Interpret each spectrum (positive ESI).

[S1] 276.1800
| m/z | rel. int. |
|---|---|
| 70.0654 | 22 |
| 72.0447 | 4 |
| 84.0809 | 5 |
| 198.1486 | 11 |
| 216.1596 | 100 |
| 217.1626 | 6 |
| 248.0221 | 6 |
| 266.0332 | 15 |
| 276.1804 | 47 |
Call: Likely formula C13H25NO5 ([M+H]+, ion C13H26NO5+). Retention time: 134 s.
Assigned peaks: 70.0654: C4H8N+; 72.0447: C3H6NO+; 84.0809: C5H10N+; 198.1486: C11H20NO2+ (C2H6O3 lost); 216.1596: C11H22NO3+ (C2H4O2 lost); 276.1804: precursor

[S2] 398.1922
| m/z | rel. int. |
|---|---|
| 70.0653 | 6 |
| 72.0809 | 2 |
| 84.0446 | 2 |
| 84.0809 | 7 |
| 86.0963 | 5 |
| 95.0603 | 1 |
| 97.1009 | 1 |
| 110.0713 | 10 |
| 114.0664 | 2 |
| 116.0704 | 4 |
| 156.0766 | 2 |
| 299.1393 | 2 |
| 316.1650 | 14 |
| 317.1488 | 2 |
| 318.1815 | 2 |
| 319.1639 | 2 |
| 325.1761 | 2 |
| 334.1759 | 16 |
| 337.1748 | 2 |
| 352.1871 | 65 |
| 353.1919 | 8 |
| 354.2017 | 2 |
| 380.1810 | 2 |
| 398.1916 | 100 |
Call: Tentative composition C18H28N3O7+. Retention time: 135 s.
Assigned peaks: 70.0653: C4H8N+; 84.0809: C5H10N+; 86.0963: C5H12N+; 110.0713: C5H8N3+; 116.0704: C5H10NO2+; 316.1650: C17H22N3O3+ (CH6O4 lost); 334.1759: C17H24N3O4+ (CH2O2 + H2O lost); 352.1871: C17H26N3O5+ (CH2O2 lost); 398.1916: precursor

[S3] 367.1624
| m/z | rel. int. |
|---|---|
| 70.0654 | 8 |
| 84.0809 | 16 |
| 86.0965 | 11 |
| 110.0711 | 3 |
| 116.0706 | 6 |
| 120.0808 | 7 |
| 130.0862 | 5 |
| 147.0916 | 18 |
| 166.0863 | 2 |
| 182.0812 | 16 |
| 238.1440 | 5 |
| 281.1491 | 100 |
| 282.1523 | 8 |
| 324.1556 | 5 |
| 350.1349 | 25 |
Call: Candidate ion formulas, none certain: C19H24N2NaO4+, score 0.61; C16H23N4O6+, score 0.18; C16H28KN2O5+, score 0.10. The first would be C19H24N2O4 as [M+Na]+. If C19H24N2NaO4+: main product ions: 350.1349 C19H21NNaO4+, 324.1556 C18H23NNaO3+, 281.1491 C14H21N2O4+, 238.1440 C13H20NO3+, 182.0812 C9H12NO3+, 147.0916 C9H11N2+, 130.0862 C6H12NO2+, 120.0808 C8H10N+, 116.0706 C5H10NO2+, 86.0965 C5H12N+, 84.0809 C5H10N+, 70.0654 C4H8N+. Retention time: 136 s.

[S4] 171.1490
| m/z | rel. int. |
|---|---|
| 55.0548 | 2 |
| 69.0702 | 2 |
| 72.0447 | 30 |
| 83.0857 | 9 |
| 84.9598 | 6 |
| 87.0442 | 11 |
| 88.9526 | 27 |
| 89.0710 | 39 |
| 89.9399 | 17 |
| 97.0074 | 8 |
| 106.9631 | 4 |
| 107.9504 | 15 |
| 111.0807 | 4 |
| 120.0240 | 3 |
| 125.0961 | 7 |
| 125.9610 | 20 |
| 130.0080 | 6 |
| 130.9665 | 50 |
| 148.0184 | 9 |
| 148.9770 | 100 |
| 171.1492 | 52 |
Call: Tentative composition C9H19N2O+. Much of the strong signal is not assigned to this ion. Retention time: 136 s.

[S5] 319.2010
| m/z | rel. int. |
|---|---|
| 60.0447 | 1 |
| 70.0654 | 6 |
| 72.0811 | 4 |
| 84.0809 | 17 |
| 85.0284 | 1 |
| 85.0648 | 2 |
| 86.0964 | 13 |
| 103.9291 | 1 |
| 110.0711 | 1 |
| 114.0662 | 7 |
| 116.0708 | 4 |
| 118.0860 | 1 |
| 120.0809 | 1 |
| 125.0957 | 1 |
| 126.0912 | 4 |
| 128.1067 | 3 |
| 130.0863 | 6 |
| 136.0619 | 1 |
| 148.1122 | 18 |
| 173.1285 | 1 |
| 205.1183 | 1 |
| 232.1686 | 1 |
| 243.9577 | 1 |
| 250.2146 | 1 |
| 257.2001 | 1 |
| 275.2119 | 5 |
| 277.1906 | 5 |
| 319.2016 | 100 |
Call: Tentative composition C18H27N2O3+. Another ion of the same compound would help confirm this. Retention time: 136 s.
Assigned peaks: 60.0447: C2H6NO+; 70.0654: C4H8N+; 72.0811: C4H10N+; 84.0809: C5H10N+; 85.0284: C4H5O2+; 85.0648: C5H9O+; 86.0964: C5H12N+; 116.0708: C5H10NO2+; 118.0860: C5H12NO2+; 120.0809: C8H10N+; 125.0957: C8H13O+; 126.0912: C7H12NO+; 128.1067: C7H14NO+; 130.0863: C6H12NO2+; 148.1122: C10H14N+; 173.1285: C8H17N2O2+; 232.1686: C15H22NO+ (C3H5NO2 lost); 257.2001: C17H25N2+ (CH2O3 lost); 275.2119: C17H27N2O+ (CO2 lost); 277.1906: C16H25N2O2+ (C2H2O lost); 319.2016: precursor

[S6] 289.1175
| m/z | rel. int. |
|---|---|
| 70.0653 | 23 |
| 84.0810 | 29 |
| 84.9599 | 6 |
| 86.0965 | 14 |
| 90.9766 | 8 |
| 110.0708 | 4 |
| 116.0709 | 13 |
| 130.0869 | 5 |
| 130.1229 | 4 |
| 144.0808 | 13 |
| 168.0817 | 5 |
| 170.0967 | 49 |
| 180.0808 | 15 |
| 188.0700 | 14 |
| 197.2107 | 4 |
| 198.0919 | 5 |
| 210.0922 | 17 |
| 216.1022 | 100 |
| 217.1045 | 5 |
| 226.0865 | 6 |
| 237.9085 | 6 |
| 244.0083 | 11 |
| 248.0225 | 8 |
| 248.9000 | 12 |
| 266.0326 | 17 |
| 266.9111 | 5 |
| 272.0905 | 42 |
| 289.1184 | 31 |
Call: [M+H]+ of C15H16N2O4; best candidate, uncertain: O=C(O)CCC1NC(C(=O)O)Cc2c1[nH]c1ccccc21. Retention time: 137 s.
Assigned peaks: 70.0653: C4H8N+; 84.0810: C5H10N+; 86.0965: C5H12N+; 116.0709: C5H10NO2+; 130.0869: C6H12NO2+; 144.0808: C10H10N+; 168.0817: C12H10N+; 170.0967: C12H12N+; 180.0808: C13H10N+; 188.0700: C11H10NO2+; 198.0919: C13H12NO+ (C2H5NO3 lost); 210.0922: C14H12NO+ (CH5NO3 lost); 216.1022: C13H14NO2+ (C2H3NO2 lost); 226.0865: C14H12NO2+ (CH5NO2 lost); 272.0905: C15H14NO4+ (NH3 lost); 289.1184: precursor
Candidates for C15H16N2O4 [M+H]+, with the chance of each: O=C(O)CCC1NC(C(=O)O)Cc2c1[nH]c1ccccc21 (0.53); O=C(O)CCC1(C(=O)O)NCCc2c1[nH]c1ccccc21 (0.04); other (0.43)

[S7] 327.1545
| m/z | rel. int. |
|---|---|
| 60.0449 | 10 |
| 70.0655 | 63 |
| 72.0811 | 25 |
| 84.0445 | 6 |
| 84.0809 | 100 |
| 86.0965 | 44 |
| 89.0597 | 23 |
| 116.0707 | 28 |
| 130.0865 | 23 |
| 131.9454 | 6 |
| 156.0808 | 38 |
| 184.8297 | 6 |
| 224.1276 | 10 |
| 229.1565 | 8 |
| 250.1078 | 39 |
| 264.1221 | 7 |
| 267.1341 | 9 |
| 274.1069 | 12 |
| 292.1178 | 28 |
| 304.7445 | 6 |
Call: Tentative composition C15H23N2O6+. Retention time: 137 s.
Assigned peaks: 60.0449: C2H6NO+; 70.0655: C4H8N+; 72.0811: C4H10N+; 84.0445: C4H6NO+; 84.0809: C5H10N+; 86.0965: C5H12N+; 89.0597: C4H9O2+; 116.0707: C5H10NO2+; 130.0865: C6H12NO2+; 156.0808: C11H10N+; 224.1276: C12H18NO3+; 250.1078: C13H16NO4+ (C2H7NO2 lost); 264.1221: C14H18NO4+ (CH5NO2 lost); 267.1341: C13H19N2O4+ (C2H4O2 lost); 274.1069: C15H16NO4+ (2 H2O + NH3 lost); 292.1178: C15H18NO5+ (H2O + NH3 lost)

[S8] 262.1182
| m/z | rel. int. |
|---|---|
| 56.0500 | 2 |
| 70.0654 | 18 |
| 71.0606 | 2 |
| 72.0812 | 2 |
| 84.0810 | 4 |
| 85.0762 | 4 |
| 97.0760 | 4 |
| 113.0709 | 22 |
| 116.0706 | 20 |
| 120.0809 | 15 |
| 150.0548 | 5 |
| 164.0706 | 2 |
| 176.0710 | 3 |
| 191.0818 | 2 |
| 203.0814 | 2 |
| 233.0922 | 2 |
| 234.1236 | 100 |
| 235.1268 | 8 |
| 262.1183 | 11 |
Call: Tentative composition C13H16N3O3+. Retention time: 138 s.
Assigned peaks: 70.0654: C4H8N+; 97.0760: C5H9N2+; 113.0709: C5H9N2O+; 116.0706: C5H10NO2+; 120.0809: C8H10N+; 150.0548: C8H8NO2+; 234.1236: C12H16N3O2+ (CO lost); 262.1183: precursor

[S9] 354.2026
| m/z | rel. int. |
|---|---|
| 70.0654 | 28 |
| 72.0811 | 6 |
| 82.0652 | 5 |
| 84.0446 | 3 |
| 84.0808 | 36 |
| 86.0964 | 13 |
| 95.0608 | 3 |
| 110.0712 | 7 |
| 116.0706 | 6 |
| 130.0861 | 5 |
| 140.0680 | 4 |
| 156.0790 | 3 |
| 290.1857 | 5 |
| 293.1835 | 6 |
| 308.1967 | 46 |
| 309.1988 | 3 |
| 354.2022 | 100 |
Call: Mass differences fit CH2O2 to 308.1967. Candidate ion formulas, none certain: C17H28N3O5+, score 0.75. The first would be C17H27N3O5 as [M+H]+. If C17H28N3O5+: fragment formulas: 308.1967 C16H26N3O3+, 290.1857 C16H24N3O2+, 130.0861 C6H12NO2+, 116.0706 C5H10NO2+, 110.0712 C5H8N3+, 95.0608 C5H7N2+, 86.0964 C5H12N+, 84.0808 C5H10N+, 84.0446 C4H6NO+, 82.0652 C5H8N+, 72.0811 C4H10N+, 70.0654 C4H8N+. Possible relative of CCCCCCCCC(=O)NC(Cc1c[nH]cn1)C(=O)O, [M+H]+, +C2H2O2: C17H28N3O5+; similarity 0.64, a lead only. Retention time: 138 s.

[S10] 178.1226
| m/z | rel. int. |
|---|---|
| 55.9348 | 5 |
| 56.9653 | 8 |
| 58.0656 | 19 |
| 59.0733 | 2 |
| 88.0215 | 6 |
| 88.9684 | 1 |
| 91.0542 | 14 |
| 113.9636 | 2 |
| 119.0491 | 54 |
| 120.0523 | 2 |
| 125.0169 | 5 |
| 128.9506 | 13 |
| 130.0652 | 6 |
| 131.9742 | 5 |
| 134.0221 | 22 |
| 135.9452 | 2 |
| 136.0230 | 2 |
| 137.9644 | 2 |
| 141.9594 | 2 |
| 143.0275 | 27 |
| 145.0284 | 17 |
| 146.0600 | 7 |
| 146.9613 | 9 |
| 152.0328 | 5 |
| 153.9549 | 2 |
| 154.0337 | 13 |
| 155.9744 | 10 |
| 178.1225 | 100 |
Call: Ion formula C11H16NO+; adduct and structure open. Retention time: 139 s.

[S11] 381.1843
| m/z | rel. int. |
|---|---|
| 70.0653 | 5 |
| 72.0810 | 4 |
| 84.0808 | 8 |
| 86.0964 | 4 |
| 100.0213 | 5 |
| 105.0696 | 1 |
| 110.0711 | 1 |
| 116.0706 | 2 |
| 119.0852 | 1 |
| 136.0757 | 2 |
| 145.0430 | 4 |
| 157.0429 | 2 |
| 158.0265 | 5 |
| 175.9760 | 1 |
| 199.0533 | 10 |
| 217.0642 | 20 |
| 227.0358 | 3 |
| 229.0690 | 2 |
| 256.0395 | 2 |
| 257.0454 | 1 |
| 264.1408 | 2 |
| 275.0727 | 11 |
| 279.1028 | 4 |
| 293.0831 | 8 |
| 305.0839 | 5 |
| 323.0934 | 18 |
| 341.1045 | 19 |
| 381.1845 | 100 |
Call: By mass alone: 136.0757 C8H10NO+, 119.0852 C9H11+, 116.0706 C5H10NO2+, 110.0711 C5H8N3+, 105.0696 C8H9+, 86.0964 C5H12N+, 84.0808 C5H10N+, 72.0810 C4H10N+, 70.0653 C4H8N+. Retention time: 140 s.

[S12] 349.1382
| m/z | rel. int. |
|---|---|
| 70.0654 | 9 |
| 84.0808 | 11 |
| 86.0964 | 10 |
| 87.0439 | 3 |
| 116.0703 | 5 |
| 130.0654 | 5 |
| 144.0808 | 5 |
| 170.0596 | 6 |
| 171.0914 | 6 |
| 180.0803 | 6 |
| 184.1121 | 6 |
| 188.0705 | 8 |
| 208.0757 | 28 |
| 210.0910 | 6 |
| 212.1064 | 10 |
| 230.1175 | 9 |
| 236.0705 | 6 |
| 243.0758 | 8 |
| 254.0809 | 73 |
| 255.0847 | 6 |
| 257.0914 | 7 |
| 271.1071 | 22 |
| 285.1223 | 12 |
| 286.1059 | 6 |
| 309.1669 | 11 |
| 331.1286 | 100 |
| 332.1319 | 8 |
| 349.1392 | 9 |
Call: Mass differences fit H2O to 331.1286, CH2O2 + H2O to 285.1223. Candidate ion formulas, none certain: C17H21N2O6+, score 0.71. The first would be C17H20N2O6 as [M+H]+. If C17H21N2O6+: peaks explained: 331.1286 C17H19N2O5+, 285.1223 C16H17N2O3+, 271.1071 C15H15N2O3+, 257.0914 C14H13N2O3+, 254.0809 C15H12NO3+, 243.0758 C13H11N2O3+, 236.0705 C15H10NO2+, 230.1175 C14H16NO2+, 212.1064 C14H14NO+, 210.0910 C14H12NO+, 208.0757 C14H10NO+, 188.0705 C11H10NO2+, 184.1121 C13H14N+, 180.0803 C13H10N+, 171.0914 C11H11N2+, 170.0596 C11H8NO+, 144.0808 C10H10N+, 130.0654 C9H8N+, 116.0703 C5H10NO2+, 86.0964 C5H12N+, 84.0808 C5H10N+, 70.0654 C4H8N+. Retention time: 140 s.

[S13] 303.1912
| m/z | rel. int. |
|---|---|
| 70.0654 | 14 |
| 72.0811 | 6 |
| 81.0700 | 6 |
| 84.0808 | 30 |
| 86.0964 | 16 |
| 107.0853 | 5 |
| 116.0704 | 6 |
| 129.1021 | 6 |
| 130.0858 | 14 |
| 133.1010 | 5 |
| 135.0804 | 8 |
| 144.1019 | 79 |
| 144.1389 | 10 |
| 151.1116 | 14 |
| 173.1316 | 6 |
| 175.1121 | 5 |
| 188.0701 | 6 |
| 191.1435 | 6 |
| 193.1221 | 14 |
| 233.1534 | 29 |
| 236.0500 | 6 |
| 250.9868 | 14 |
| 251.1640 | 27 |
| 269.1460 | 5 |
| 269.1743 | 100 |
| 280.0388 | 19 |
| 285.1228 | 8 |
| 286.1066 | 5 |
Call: Tentative composition C14H27N2O5+. This spectrum alone may not be enough to confirm it. Retention time: 140 s.

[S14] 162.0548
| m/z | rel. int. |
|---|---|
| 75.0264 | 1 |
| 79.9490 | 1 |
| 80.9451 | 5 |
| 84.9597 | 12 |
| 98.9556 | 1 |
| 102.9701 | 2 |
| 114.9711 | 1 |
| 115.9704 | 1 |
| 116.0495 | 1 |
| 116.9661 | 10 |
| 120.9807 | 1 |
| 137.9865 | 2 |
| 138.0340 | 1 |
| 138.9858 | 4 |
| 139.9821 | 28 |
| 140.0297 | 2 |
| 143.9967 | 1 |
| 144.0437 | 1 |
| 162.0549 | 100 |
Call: Probably not a sample metabolite as such: magnesium adduct ion, MgC3H12N3OS+. Retention time: 141 s.

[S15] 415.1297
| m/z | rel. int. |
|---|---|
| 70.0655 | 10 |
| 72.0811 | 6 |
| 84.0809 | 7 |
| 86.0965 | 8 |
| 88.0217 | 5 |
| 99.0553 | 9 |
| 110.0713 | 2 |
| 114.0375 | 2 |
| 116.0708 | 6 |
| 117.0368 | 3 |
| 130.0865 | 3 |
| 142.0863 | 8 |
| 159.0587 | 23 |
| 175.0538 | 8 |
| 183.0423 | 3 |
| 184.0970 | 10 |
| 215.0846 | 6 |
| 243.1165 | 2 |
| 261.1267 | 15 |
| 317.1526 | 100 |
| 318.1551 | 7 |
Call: [M+H]+ of C14H27N2O8PS, probably CCC(=O)SCCNC(=O)CCNC(=O)C(O)C(C)(C)COP(=O)(O)O. Retention time: 141 s.
Assigned peaks: 70.0655: C4H8N+; 72.0811: C4H10N+; 84.0809: C5H10N+; 86.0965: C5H12N+; 88.0217: C3H6NS+; 99.0553: C4H7N2O+; 116.0708: C5H10NO2+; 142.0863: C7H12NO2+; 159.0587: C6H11N2OS+; 184.0970: C9H14NO3+; 215.0846: C9H15N2O2S+; 261.1267: C11H21N2O3S+; 317.1526: C14H25N2O4S+ (*CC(C)(C)C(O)C(=O)NCCC(=O)NCCSC(=O)CC)
Candidates for C14H27N2O8PS [M+H]+, with the chance of each: CCC(=O)SCCNC(=O)CCNC(=O)C(O)C(C)(C)COP(=O)(O)O (0.74); other (0.26)

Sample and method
Species: Mus musculus
Acquired on: Q Exactive
Study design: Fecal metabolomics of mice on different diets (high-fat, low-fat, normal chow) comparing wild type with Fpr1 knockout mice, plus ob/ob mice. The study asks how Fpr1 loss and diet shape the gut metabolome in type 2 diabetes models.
Preparation in this study: Mouse feces extracts analysed by C18 reversed-phase UHPLC on a Thermo Q Exactive, positive polarity LC-MS/MS.
Sample: material: feces; medium: normal chow diet; genotype: wild type
Study: SEED - Fpr1
